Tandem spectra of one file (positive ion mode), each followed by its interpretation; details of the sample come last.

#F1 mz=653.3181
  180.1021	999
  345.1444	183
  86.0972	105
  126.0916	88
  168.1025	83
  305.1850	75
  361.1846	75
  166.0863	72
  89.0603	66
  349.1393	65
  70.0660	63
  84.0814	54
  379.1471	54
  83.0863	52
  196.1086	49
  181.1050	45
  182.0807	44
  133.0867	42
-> By mass alone: 168.1025 C9H14NO2+, 126.0916 C7H12NO+, 89.0603 C4H9O2+, 86.0972 C5H12N+, 84.0814 C5H10N+, 83.0863 C6H11+. RT = 212 s

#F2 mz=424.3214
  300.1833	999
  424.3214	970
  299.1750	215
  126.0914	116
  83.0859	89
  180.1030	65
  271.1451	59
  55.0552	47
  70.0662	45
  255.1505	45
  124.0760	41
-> By mass alone: 126.0914 C7H12NO+, 83.0859 C6H11+. RT = 213 s

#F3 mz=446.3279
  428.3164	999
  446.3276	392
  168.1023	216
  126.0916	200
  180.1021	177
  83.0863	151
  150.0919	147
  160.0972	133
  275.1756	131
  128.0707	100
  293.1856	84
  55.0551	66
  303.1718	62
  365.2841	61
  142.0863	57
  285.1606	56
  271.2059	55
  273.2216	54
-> Tentative composition C27H44NO4+. RT = 213 s.
Peaks: 55.0551 = C4H7+ | 83.0863 = C6H11+ | 126.0916 = C7H12NO+ | 128.0707 = C6H10NO2+ | 142.0863 = C7H12NO2+ | 150.0919 = C9H12NO+ | 160.0972 = C7H14NO3+ | 168.1023 = C9H14NO2+ | 180.1021 = C10H14NO2+ | 271.2059 = C19H27O+ | 273.2216 = C19H29O+ | 365.2841 = C26H37O+ (CH7NO3 lost) | 428.3164 = C27H42NO3+ (H2O lost) | 446.3276 = C27H44NO4+ precursor

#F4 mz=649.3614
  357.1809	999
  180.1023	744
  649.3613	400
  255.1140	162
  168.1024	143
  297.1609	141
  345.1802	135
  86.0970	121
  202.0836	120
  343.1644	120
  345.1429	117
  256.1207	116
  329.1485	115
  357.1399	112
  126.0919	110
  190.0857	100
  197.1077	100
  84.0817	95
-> By mass alone: 126.0919 C7H12NO+, 86.0970 C5H12N+. RT = 215 s

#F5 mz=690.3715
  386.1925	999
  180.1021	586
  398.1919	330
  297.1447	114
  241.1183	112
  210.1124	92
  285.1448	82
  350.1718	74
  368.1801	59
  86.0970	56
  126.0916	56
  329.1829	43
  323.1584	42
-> By mass alone: 126.0916 C7H12NO+, 86.0970 C5H12N+. RT = 219 s

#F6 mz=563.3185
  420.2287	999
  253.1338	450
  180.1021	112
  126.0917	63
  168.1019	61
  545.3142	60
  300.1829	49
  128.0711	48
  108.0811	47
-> By mass alone: 126.0917 C7H12NO+. RT = 222 s

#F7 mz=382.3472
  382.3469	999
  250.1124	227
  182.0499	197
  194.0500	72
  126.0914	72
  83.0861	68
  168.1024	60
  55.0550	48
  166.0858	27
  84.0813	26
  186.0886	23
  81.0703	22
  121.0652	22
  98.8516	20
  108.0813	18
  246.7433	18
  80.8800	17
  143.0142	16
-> By mass alone: 126.0914 C7H12NO+, 121.0652 C8H9O+, 108.0813 C7H10N+, 84.0813 C5H10N+, 83.0861 C6H11+, 81.0703 C6H9+, 55.0550 C4H7+. RT = 222 s

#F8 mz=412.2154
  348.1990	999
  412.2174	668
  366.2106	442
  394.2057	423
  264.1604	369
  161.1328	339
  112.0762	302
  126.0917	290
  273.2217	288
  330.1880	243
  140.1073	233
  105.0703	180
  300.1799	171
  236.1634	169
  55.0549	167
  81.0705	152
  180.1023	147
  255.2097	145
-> Likely formula C21H33NO5S ([M+H]+, ion C21H34NO5S+). RT = 235 s.
Peaks: 55.0549 = C4H7+ | 81.0705 = C6H9+ | 105.0703 = C8H9+ | 112.0762 = C6H10NO+ | 126.0917 = C7H12NO+ | 140.1073 = C8H14NO+ | 161.1328 = C12H17+ | 180.1023 = C10H14NO2+ | 264.1604 = C15H22NO3+ | 273.2217 = C19H29O+ | 300.1799 = C19H26NS+ | 348.1990 = C20H30NO2S+ (CH2O2 + H2O lost) | 366.2106 = C20H32NO3S+ (CH2O2 lost) | 394.2057 = C21H32NO4S+ (H2O lost) | 412.2174 = C21H34NO5S+ precursor

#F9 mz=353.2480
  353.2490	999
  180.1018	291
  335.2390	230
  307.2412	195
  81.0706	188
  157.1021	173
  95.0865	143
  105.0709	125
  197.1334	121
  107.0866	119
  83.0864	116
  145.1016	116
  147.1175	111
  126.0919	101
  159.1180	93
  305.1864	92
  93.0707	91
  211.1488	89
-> Tentative composition C24H33O2+. RT = 235 s.
Peaks: 81.0706 = C6H9+ | 83.0864 = C6H11+ | 93.0707 = C7H9+ | 95.0865 = C7H11+ | 105.0709 = C8H9+ | 107.0866 = C8H11+ | 145.1016 = C11H13+ | 147.1175 = C11H15+ | 157.1021 = C12H13+ | 159.1180 = C12H15+ | 197.1334 = C15H17+ | 211.1488 = C16H19+ | 335.2390 = C24H31O+ (H2O lost) | 353.2490 = C24H33O2+ precursor

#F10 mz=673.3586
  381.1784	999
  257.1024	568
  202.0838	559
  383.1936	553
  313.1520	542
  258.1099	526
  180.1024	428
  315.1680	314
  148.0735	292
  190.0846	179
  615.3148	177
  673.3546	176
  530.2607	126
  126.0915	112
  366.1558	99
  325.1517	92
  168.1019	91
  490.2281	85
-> By mass alone: 126.0915 C7H12NO+. RT = 239 s

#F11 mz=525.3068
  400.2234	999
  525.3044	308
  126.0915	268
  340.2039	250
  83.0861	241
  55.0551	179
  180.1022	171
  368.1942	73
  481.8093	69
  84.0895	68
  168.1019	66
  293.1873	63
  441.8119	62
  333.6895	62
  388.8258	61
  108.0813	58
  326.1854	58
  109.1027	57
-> By mass alone: 126.0915 C7H12NO+, 108.0813 C7H10N+, 83.0861 C6H11+. RT = 240 s

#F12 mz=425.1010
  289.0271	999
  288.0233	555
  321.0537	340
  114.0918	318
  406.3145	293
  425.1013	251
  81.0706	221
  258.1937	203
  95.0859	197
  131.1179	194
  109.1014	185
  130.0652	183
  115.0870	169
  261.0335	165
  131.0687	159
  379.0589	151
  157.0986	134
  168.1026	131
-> Mass differences fit C2H6O to 379.0589. By mass alone: 168.1026 C9H14NO2+, 131.1179 C6H15N2O+, 130.0652 C9H8N+, 115.0870 C5H11N2O+, 114.0918 C6H12NO+, 109.1014 C8H13+, 95.0859 C7H11+, 81.0706 C6H9+. RT = 251 s

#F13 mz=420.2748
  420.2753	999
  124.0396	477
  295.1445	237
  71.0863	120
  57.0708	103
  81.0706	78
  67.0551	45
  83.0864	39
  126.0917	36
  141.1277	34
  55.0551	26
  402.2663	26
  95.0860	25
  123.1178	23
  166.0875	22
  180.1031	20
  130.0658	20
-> Tentative composition C24H38NO5+. RT = 256 s.
Peaks: 55.0551 = C4H7+ | 57.0708 = C4H9+ | 67.0551 = C5H7+ | 71.0863 = C5H11+ | 81.0706 = C6H9+ | 83.0864 = C6H11+ | 95.0860 = C7H11+ | 123.1178 = C9H15+ | 124.0396 = C6H6NO2+ | 126.0917 = C7H12NO+ | 130.0658 = C9H8N+ | 141.1277 = C9H17O+ | 166.0875 = C9H12NO2+ | 180.1031 = C10H14NO2+ | 402.2663 = C24H36NO4+ (H2O lost) | 420.2753 = C24H38NO5+ precursor

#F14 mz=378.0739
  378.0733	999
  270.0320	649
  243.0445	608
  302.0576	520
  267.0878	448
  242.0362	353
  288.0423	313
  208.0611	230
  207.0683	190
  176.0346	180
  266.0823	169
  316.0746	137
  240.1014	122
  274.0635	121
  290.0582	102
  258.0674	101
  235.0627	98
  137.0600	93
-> Tentative composition C18H17ClNO6+. RT = 272 s.
Peaks: 137.0600 = C8H9O2+ | 176.0346 = C9H6NO3+ | 207.0683 = C14H9NO+• | 208.0611 = C10H10NO4+ | 235.0627 = C15H9NO2+• | 266.0823 = C16H12NO3+ | 267.0878 = C13H15O6+ | 270.0320 = C15H9ClNO2+ | 274.0635 = C15H13ClNO2+ | 288.0423 = C15H11ClNO3+ (C3H6O3 lost) | 290.0582 = C15H13ClNO3+ (C3H4O3 lost) | 302.0576 = C16H13ClNO3+ (C2H4O3 lost) | 316.0746 = C17H15ClNO3+ (CH2O3 lost) | 378.0733 = C18H17ClNO6+ precursor

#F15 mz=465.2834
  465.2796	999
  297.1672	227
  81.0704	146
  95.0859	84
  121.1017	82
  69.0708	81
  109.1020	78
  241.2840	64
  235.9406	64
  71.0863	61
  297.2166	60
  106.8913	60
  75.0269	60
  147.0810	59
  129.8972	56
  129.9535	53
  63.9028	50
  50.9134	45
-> By mass alone: 121.1017 C9H13+, 109.1020 C8H13+, 95.0859 C7H11+, 81.0704 C6H9+, 71.0863 C5H11+. RT = 275 s

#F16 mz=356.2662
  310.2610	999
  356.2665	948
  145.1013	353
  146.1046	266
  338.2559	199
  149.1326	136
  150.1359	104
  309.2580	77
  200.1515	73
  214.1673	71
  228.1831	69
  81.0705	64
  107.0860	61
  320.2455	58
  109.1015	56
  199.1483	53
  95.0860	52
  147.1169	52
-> Tentative composition C24H35O2+. What was isolated is the M+1 isotope of that ion. RT = 283 s

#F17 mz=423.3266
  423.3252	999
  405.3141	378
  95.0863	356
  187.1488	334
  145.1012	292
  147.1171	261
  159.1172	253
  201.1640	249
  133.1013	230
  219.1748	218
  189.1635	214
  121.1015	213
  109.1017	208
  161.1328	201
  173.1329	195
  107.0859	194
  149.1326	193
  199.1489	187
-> The ion is C29H43O2+. RT = 305 s.
Peaks: 95.0863 = C7H11+ | 107.0859 = C8H11+ | 109.1017 = C8H13+ | 121.1015 = C9H13+ | 133.1013 = C10H13+ | 145.1012 = C11H13+ | 147.1171 = C11H15+ | 149.1326 = C11H17+ | 159.1172 = C12H15+ | 161.1328 = C12H17+ | 173.1329 = C13H17+ | 187.1488 = C14H19+ | 189.1635 = C14H21+ | 199.1489 = C15H19+ | 201.1640 = C15H21+ | 219.1748 = C15H23O+ | 423.3252 = C29H43O2+ precursor

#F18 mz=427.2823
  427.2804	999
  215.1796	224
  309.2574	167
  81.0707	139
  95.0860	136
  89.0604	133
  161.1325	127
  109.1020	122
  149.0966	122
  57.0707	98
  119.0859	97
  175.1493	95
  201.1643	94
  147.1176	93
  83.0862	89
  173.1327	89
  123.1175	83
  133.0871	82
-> By mass alone: 173.1327 C13H17+, 161.1325 C12H17+, 149.0966 C10H13O+, 147.1176 C11H15+, 123.1175 C9H15+, 119.0859 C9H11+, 109.1020 C8H13+, 95.0860 C7H11+, 89.0604 C4H9O2+, 83.0862 C6H11+. RT = 314 s

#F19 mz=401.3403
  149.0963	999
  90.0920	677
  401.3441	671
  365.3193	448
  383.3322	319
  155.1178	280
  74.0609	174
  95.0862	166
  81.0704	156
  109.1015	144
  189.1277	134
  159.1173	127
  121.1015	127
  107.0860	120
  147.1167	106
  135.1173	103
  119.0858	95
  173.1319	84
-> Likely formula C27H44O2 ([M+H]+, ion C27H45O2+). Likely class: Steroids and steroid derivatives. RT = 323 s.
Peaks: 81.0704 = C6H9+ | 95.0862 = C7H11+ | 107.0860 = C8H11+ | 109.1015 = C8H13+ | 119.0858 = C9H11+ | 121.1015 = C9H13+ | 135.1173 = C10H15+ | 147.1167 = C11H15+ | 149.0963 = C10H13O+ | 159.1173 = C12H15+ | 189.1277 = C13H17O+ | 383.3322 = C27H43O+ (H2O lost) | 401.3441 = C27H45O2+ precursor

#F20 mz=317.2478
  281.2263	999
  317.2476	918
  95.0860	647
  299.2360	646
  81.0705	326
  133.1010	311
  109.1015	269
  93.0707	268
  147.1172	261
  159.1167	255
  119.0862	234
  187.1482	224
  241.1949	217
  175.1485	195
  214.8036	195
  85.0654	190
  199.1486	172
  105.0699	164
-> Tentatively pregnenolone, CC(=O)C1CCC2C3CC=C4CC(O)CCC4(C)C3CCC12C or a related isomer (C21H32O2, [M+H]+). Likely class: Steroids and steroid derivatives. RT = 324 s.
Chance of each structure for C21H32O2 [M+H]+: 0.49 pregnenolone, CC(=O)C1CCC2C3CC=C4CC(O)CCC4(C)C3CCC12C | 0.05 CC(=O)C1CCC2C3CC=C4CCCC(O)C4(C)C3CCC12C | 0.46 something else
Peaks: 81.0705 = C6H9+ | 85.0654 = C5H9O+ | 93.0707 = C7H9+ | 95.0860 = C7H11+ | 105.0699 = C8H9+ | 109.1015 = C8H13+ | 119.0862 = C9H11+ | 133.1010 = C10H13+ | 147.1172 = C11H15+ | 159.1167 = C12H15+ | 175.1485 = C13H19+ | 187.1482 = C14H19+ | 199.1486 = C15H19+ | 241.1949 = C18H25+ (C3H8O2 lost) | 281.2263 = C21H29+ (2 H2O lost) | 317.2476 = C21H33O2+ precursor

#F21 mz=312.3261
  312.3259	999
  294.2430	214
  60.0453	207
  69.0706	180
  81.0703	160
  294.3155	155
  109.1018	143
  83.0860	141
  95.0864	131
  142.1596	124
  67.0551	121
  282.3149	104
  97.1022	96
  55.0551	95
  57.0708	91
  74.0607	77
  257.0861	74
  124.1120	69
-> The ion is C20H42NO+. RT = 331 s.
Peaks: 55.0551 = C4H7+ | 57.0708 = C4H9+ | 60.0453 = C2H6NO+ | 67.0551 = C5H7+ | 69.0706 = C5H9+ | 74.0607 = C3H8NO+ | 81.0703 = C6H9+ | 83.0860 = C6H11+ | 95.0864 = C7H11+ | 97.1022 = C7H13+ | 109.1018 = C8H13+ | 124.1120 = C8H14N+ | 142.1596 = C9H20N+ | 294.3155 = C20H40N+ (H2O lost) | 312.3259 = C20H42NO+ precursor

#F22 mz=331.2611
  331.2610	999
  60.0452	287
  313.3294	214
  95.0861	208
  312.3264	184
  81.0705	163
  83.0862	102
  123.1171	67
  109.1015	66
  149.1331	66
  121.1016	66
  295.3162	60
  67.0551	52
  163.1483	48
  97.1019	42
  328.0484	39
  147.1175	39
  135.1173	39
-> By mass alone: 163.1483 C12H19+, 149.1331 C11H17+, 135.1173 C10H15+, 123.1171 C9H15+, 121.1016 C9H13+, 109.1015 C8H13+, 97.1019 C7H13+, 95.0861 C7H11+, 83.0862 C6H11+, 81.0705 C6H9+. RT = 335 s

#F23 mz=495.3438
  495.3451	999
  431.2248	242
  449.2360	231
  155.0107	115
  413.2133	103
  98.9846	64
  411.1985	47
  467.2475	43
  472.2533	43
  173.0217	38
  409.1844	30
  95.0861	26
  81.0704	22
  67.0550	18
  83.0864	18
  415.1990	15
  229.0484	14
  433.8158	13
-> By mass alone: 95.0861 C7H11+, 81.0704 C6H9+, 67.0550 C5H7+. RT = 337 s

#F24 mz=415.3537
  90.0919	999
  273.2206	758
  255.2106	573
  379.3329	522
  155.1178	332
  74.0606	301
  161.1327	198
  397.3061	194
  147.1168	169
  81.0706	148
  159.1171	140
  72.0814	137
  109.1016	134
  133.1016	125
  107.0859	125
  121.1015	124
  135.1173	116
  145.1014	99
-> Mass differences fit 2 H2O to 379.3329. By mass alone: 161.1327 C12H17+, 159.1171 C12H15+, 147.1168 C11H15+, 145.1014 C11H13+, 135.1173 C10H15+, 133.1016 C10H13+, 121.1015 C9H13+, 109.1016 C8H13+, 107.0859 C8H11+, 90.0919 C4H12NO+, 81.0706 C6H9+, 74.0606 C3H8NO+, 72.0814 C4H10N+. RT = 341 s

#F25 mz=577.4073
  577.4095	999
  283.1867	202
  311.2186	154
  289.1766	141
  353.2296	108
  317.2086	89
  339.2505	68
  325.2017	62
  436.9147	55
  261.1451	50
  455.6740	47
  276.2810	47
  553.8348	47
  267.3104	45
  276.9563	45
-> Tentative composition C29H57N2O9+. Another ion of the same compound would help confirm this. RT = 344 s.
Peaks: 261.1451 = C11H21N2O5+ | 283.1867 = C11H27N2O6+ | 289.1766 = C13H25N2O5+ | 311.2186 = C13H31N2O6+ | 317.2086 = C15H29N2O5+ | 339.2505 = C15H35N2O6+ | 353.2296 = C15H33N2O7+ | 577.4095 = C29H57N2O9+ precursor

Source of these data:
Source: Homo sapiens
Mass spectrometer: Q Exactive
Study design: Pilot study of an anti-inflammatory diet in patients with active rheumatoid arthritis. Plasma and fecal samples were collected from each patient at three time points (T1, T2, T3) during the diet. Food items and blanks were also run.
Clinical group: rheumatoid arthritis
Treatment: anti-inflammatory diet
Extract: methanol-water (1:1)
Time: visit T2
Method: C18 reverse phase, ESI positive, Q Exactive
Material: feces
Title: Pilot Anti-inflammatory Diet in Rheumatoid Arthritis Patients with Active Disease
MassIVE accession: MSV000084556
